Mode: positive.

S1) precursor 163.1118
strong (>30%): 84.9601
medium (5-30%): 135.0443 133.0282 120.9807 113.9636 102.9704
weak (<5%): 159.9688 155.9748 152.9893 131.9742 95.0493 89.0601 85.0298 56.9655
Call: Best ion formula, uncertain: C11H15O+. This spectrum alone may not be enough to confirm it. Some main peaks are unassigned, so the spectrum may be mixed. Observed at 0.2 min.

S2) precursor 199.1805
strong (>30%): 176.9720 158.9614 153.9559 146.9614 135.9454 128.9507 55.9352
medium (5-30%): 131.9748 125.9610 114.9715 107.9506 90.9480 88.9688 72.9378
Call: Reads as inorganic or metal-containing ion. Confidence 0.80. Observed at 0.2 min.

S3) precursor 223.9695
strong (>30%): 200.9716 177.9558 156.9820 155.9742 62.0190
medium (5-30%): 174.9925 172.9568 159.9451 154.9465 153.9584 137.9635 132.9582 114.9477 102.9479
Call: Reads as inorganic or metal-containing ion. Confidence 0.80. Observed at 0.2 min.

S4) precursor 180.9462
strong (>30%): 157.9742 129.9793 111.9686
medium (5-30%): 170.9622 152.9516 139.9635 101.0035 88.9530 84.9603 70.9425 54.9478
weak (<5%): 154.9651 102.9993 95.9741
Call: Reads as inorganic or metal-containing ion. Confidence 0.80. Observed at 0.2 min.

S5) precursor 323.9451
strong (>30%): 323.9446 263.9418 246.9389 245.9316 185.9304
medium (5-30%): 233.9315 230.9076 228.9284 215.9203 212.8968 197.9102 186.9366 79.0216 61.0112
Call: Reads as inorganic or metal-containing ion. Confidence 0.80. Observed at 0.3 min.

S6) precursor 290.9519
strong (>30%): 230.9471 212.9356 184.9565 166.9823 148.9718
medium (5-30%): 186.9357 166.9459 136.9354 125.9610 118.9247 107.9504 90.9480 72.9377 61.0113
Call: Reads as inorganic or metal-containing ion. Confidence 0.80. Observed at 0.3 min.

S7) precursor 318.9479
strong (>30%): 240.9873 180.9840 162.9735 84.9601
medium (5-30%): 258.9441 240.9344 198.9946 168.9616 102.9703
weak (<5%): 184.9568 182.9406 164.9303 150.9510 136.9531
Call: Reads as inorganic or metal-containing ion. Confidence 0.80. Observed at 0.3 min.

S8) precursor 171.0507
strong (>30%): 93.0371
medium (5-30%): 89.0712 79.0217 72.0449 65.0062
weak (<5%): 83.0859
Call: Small ions: 72.0449 C3H6NO+. Observed at 0.4 min.

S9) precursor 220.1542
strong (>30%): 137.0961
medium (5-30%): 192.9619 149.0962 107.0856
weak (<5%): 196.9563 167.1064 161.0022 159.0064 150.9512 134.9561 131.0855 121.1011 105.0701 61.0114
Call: Likely formula C10H18O4 ([M+NH4]+, ion C10H22NO4+). Confidence 0.85. Observed at 0.7 min.
Peak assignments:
  107.0856 C8H11+ loss of C2H11NO4
  131.0855 C10H11+ loss of H11NO4
  137.0961 C9H13O+ loss of CH9NO3
  149.0962 C10H13O+ loss of H9NO3
  167.1064 C10H15O2+ loss of 2 H2O + NH3

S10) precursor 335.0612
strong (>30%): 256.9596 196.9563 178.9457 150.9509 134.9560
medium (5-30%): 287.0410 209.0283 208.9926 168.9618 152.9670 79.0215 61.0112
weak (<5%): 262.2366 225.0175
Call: Reads as inorganic or metal-containing ion. Confidence 0.80. Observed at 0.7 min.

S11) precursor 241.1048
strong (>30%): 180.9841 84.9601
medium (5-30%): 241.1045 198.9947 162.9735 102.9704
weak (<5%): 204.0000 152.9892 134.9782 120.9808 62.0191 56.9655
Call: Reads as inorganic or metal-containing ion. Confidence 0.80. Observed at 0.8 min.

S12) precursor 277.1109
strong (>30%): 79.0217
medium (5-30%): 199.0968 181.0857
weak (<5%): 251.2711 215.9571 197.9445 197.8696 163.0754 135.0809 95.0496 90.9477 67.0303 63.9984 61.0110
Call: Tentative formulas, best first: C12H21O5S+, score 0.61. Top candidate: [M+H]+ of C12H20O5S. Assuming C12H21O5S+: peaks explained: 199.0968 C10H15O4+, 181.0857 C10H13O3+, 163.0754 C10H11O2+, 79.0217 C2H7OS+. Observed at 0.9 min.

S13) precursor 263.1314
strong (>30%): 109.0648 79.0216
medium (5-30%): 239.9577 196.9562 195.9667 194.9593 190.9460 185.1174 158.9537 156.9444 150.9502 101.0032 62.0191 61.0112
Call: Tentative formulas, best first: C12H23O4S+, score 0.14. Observed at 1.1 min.

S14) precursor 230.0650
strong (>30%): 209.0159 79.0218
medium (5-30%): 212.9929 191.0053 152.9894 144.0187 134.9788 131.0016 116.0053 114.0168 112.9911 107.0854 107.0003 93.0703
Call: Unassigned. Observed at 1.1 min.

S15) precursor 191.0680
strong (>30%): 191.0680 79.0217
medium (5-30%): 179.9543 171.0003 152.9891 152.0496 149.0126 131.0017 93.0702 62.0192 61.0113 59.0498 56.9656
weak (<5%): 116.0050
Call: Best ion formula, uncertain: C9H12NaO3+. This ion alone may not settle the call. Some main peaks are unassigned, so the spectrum may be mixed. Observed at 1.1 min.

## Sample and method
MS platform: LTQ Orbitrap
Preparation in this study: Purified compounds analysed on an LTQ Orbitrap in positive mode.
Method: LTQ Orbitrap, positive mode
Material: purified plant natural compounds
Run type: standard
Project: MSMS-Chooser-[PF077-STDS-01]
